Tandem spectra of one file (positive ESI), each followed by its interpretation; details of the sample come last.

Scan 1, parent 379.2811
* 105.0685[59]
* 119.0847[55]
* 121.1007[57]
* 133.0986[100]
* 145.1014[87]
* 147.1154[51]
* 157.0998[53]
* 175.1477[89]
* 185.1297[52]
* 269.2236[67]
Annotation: The ion is C23H39O4+. A better scan would help confirm this. (p = 0.98). Elutes at 459 s.
Peaks:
  105.0685 C8H9+
  119.0847 C9H11+
  121.1007 C9H13+
  145.1014 C11H13+
  147.1154 C11H15+
  157.0998 C12H13+
  175.1477 C13H19+
  269.2236 C20H29+

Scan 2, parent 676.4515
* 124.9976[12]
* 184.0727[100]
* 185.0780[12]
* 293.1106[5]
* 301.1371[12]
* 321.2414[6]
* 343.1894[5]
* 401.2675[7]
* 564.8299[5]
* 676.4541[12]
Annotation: Tentative composition C35H67NO9P+. Elutes at 465 s.
Peaks:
  184.0727 C5H15NO4P+
  301.1371 C11H26O7P+
  321.2414 C20H33O3+
  343.1894 C21H27O4+
  676.4541 C35H67NO9P+ precursor

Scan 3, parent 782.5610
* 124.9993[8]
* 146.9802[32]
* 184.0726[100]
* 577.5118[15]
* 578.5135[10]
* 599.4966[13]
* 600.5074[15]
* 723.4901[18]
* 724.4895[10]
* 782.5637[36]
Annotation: Tentative composition C42H82NNaO8P+. (p = 0.89). Elutes at 475 s.
Peaks:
  146.9802 C2H5NaO4P+
  578.5135 C36H68NO4+
  723.4901 C39H73NaO8P+
  724.4895 C38H72NNaO8P+
  782.5637 C42H82NNaO8P+ precursor

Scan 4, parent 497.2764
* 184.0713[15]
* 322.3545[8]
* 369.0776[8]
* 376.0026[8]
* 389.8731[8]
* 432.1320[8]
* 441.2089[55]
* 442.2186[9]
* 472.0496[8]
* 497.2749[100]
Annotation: The ion is C28H43NaO4P+. This ion alone may not settle the call. Elutes at 491 s.

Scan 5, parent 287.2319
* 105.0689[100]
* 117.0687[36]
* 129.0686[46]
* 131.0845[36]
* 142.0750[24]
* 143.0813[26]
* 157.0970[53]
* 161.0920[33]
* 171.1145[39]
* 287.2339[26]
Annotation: Candidate ion formulas, none certain: C15H31N2O3+ (65% of fragment height). The first would be C15H30N2O3 as [M+H]+. Assuming C15H31N2O3+: peaks explained: 161.0920 C6H13N2O3+, 157.0970 C7H13N2O2+, 143.0813 C6H11N2O2+, 131.0845 C10H11+, 129.0686 C10H9+, 117.0687 C9H9+, 105.0689 C8H9+. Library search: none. Elutes at 516 s.

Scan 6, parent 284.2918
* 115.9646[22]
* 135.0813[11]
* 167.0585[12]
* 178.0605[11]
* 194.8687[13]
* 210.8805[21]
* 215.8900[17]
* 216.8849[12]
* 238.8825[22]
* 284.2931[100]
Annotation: Tentative composition C18H38NO+. A better scan would help confirm this. Some main peaks are unassigned, so the spectrum may be mixed. Elutes at 535 s.

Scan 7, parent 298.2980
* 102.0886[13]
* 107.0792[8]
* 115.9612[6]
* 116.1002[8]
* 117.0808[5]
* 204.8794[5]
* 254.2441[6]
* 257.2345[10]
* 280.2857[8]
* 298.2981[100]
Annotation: Losses from the precursor: H2O to 280.2857. No confident formula. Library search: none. Elutes at 577 s.

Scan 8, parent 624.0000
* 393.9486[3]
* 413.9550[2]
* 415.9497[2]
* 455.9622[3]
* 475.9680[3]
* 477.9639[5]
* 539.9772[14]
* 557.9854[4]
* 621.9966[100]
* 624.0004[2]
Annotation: Reads as inorganic or metal-containing ion. (p = 0.80). Elutes at 584 s.

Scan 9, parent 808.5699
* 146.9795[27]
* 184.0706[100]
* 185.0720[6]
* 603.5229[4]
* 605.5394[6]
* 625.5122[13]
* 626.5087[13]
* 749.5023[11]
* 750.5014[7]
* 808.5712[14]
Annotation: Tentative composition C42H83NO11P+. A better scan would help confirm this. (p = 0.61). Elutes at 589 s.
Chance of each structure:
  CCCCCCCCCCCCCCCC(=O)OCC(COP(=O)([O-])OCC[N+](C)(C)C)OC(=O)CCCCCCCC1OOC(CCCCCCCC)O1 as [M+H]+: 25%
  CCCCCCCCCCCCCCCC(=O)OCC(COP(=O)(O)OCC[N+](C)(C)C)OC(=O)CCCCCCCC1OOOC1CCCCCCCC as [M]+: 3%
  something else: 72%
Peaks:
  146.9795 C3HNO6+•
  184.0706 C9H12O4+•
  808.5712 C42H83NO11P+ precursor

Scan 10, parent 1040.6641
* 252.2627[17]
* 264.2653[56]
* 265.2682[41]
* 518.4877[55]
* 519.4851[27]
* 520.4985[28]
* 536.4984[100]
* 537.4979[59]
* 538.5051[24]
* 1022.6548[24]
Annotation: Tentative composition C52H98NO19+. A better scan would help confirm this. Some main peaks are unassigned, so the spectrum may be mixed. Elutes at 596 s.

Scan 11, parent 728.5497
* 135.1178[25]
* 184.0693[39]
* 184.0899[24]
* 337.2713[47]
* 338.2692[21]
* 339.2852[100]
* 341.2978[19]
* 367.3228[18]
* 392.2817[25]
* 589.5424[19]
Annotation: Tentative composition C41H79NO7P+. A better scan would help confirm this. Elutes at 597 s.

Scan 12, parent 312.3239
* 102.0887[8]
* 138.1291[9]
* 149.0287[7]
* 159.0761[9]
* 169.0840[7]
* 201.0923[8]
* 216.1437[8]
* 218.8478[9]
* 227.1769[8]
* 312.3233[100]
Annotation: Tentative composition C20H42NO+. A better scan would help confirm this. Elutes at 606 s.

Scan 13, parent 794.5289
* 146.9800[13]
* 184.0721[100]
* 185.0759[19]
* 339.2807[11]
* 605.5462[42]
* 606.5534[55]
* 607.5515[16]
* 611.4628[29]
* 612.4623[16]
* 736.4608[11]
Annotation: C44H77NO9P+; most likely C44H76NO9P as [M+H]+. No structure assigned. (p = 0.76). Elutes at 614 s.
Peaks:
  146.9800 C3HNO6+•
  184.0721 C5H15NO4P+
  605.5462 C39H73O4+
  736.4608 C41H69O9P+•

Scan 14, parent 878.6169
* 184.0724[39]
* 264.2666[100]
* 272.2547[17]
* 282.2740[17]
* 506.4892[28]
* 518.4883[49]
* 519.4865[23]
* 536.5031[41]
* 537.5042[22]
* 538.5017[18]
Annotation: No confident formula. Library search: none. Elutes at 615 s.

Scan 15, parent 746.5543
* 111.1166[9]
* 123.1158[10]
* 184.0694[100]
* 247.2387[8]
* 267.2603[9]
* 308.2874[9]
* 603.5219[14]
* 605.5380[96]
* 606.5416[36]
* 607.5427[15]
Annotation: Losses from the precursor: C2H8NO4P to 605.5380. Fragments with one fitting formula: 123.1158 C9H15+, 111.1166 C8H15+. No confident formula. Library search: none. Elutes at 626 s.

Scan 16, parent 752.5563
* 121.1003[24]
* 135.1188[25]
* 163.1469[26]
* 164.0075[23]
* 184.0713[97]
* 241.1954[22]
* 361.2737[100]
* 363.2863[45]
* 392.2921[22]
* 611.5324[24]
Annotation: Tentative composition C43H79NO7P+. Class: Glycerophospholipids. (p = 0.89). Elutes at 629 s.
Peaks:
  121.1003 C9H13+
  163.1469 C12H19+
  184.0713 C5H15NO4P+
  241.1954 C18H25+
  361.2737 C23H37O3+
  363.2863 C23H39O3+
  611.5324 C41H71O3+

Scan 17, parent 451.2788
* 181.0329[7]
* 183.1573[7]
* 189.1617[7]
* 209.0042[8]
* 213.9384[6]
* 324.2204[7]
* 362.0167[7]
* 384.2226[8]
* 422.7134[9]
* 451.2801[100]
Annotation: Tentative composition C22H44O7P+. A better scan would help confirm this. Elutes at 631 s.

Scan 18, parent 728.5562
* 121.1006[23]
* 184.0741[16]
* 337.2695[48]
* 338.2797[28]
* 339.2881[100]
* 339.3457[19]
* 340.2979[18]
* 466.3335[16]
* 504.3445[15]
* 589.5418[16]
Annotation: Tentative composition C41H79NO7P+. Class: Glycerophospholipids. (p = 0.80). Elutes at 633 s.
Peaks:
  121.1006 C9H13+
  184.0741 C12H10NO+
  337.2695 C21H37O3+
  339.2881 C21H39O3+
  340.2979 C24H38N+
  504.3445 C26H51NO6P+

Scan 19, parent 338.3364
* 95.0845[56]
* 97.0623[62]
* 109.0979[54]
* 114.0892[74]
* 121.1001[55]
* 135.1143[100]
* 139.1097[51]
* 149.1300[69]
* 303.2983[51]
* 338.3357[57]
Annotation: Losses from the precursor: H2O + NH3 to 303.2983. Fragments with one fitting formula: 121.1001 C9H13+, 95.0845 C7H11+. No confident formula. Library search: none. Elutes at 635 s.

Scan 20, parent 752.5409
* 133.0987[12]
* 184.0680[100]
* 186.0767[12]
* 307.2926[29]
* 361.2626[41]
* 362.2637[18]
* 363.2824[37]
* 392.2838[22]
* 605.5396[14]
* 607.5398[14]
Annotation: No confident formula. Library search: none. Elutes at 638 s.

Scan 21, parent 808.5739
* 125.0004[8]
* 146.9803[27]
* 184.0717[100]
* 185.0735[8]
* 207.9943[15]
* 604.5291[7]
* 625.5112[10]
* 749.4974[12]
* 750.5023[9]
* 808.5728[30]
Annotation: Tentative composition C44H84NNaO8P+. This ion alone may not settle the call. (p = 0.62). Elutes at 643 s.
Peaks:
  146.9803 C2H5NaO4P+
  604.5291 C38H70NO4+
  750.5023 C40H74NNaO8P+
  808.5728 C44H84NNaO8P+ precursor

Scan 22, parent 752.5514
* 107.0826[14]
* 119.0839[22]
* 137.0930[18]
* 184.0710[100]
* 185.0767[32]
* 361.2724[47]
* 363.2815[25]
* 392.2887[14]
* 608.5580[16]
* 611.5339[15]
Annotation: Tentative composition C43H79NO7P+. Class: Glycerophospholipids. A better scan would help confirm this. (p = 0.89). Elutes at 652 s.
Peaks:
  119.0839 C9H11+
  184.0710 C5H15NO4P+
  361.2724 C23H37O3+
  392.2887 C20H43NO4P+
  608.5580 C38H74NO4+
  611.5339 C41H71O3+

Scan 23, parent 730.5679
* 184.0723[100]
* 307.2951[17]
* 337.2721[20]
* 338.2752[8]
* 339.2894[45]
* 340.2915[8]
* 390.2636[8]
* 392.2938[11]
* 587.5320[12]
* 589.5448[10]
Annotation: Tentative composition C41H81NO7P+. (p = 0.61). Elutes at 657 s.
Peaks:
  184.0723 C5H15NO4P+
  337.2721 C21H37O3+
  339.2894 C21H39O3+
  390.2636 C23H36NO4+
  392.2938 C27H38NO+

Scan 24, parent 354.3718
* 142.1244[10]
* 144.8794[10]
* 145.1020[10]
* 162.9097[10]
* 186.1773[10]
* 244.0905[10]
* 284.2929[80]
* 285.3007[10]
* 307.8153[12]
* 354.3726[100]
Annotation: Tentative composition C23H48NO+. Elutes at 684 s.

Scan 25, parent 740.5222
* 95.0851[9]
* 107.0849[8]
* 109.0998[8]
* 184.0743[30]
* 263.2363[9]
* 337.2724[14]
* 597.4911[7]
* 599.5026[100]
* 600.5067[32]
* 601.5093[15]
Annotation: The ion is C41H75NO8P+. A better scan would help confirm this. (p = 0.94). Elutes at 693 s.
Peaks:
  95.0851 C7H11+
  107.0849 C8H11+
  109.0998 C8H13+
  184.0743 C12H10NO+
  263.2363 C18H31O+
  337.2724 C21H37O3+
  599.5026 C39H67O4+

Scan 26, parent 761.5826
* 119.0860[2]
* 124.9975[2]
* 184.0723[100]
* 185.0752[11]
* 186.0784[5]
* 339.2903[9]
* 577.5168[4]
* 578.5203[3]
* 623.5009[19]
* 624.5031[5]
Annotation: Tentative composition C42H83NO8P+. The selected precursor is its M+1 isotope peak. (p = 0.53). Elutes at 696 s.

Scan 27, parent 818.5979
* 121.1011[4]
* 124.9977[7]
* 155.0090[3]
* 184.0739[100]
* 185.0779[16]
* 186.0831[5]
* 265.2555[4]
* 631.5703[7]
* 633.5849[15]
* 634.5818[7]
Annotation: Tentative composition C48H85NO7P+. A better scan would help confirm this. (p = 0.87). Elutes at 700 s.
Peaks:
  121.1011 C9H13+
  184.0739 C12H10NO+
  633.5849 C44H75NO+•

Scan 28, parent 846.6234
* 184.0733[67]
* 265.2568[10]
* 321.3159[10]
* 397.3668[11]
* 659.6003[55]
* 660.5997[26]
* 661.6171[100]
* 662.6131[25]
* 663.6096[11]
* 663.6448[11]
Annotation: Tentatively the lipid PS 40:1 (C46H88NO10P, [M+H]+). A better scan would help confirm this. (p = 0.68). Elutes at 713 s.
Peaks:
  397.3668 C25H49O3+
  660.5997 C39H83NO4P+
  661.6171 C40H86O4P+
  662.6131 C39H85NO4P+

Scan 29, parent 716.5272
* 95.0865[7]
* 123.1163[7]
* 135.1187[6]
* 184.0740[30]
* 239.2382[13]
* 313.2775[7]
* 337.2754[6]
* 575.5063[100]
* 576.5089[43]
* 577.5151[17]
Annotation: Losses from the precursor: C2H8NO4P to 575.5063. Fragments with one fitting formula: 123.1163 C9H15+. No confident formula. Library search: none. Elutes at 716 s.

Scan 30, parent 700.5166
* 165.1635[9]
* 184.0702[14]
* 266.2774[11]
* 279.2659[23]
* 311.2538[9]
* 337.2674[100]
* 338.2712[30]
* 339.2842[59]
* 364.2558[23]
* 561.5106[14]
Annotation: Fragments with one fitting formula: 165.1635 C12H21+. No confident formula. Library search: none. Elutes at 742 s.

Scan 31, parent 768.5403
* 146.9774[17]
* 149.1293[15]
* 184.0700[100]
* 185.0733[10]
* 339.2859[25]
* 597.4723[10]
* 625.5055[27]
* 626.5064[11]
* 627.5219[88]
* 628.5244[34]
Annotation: Losses from the precursor: C2H8NO4P to 627.5219. No confident formula. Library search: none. Elutes at 746 s.

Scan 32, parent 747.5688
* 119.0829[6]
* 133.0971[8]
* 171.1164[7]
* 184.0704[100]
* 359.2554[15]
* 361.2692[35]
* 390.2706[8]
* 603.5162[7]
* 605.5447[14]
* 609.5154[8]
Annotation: Fragments with one fitting formula: 171.1164 C13H15+. No confident formula. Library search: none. Elutes at 751 s.

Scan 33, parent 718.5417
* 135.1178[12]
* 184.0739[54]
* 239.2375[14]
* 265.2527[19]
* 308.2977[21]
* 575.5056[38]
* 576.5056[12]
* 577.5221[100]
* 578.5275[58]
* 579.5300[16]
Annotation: The ion is C39H77NO8P+. Elutes at 752 s.

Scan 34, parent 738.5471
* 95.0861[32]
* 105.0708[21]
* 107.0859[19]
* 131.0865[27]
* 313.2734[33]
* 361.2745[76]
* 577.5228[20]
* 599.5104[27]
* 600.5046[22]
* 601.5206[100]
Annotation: Fragments with one fitting formula: 107.0859 C8H11+, 95.0861 C7H11+. No confident formula. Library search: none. Elutes at 753 s.

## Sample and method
Sample origin: Homo sapiens
Mass spectrometer: maXis
Material: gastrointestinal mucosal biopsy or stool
Method: organic extract, maXis
Project: Human dataset
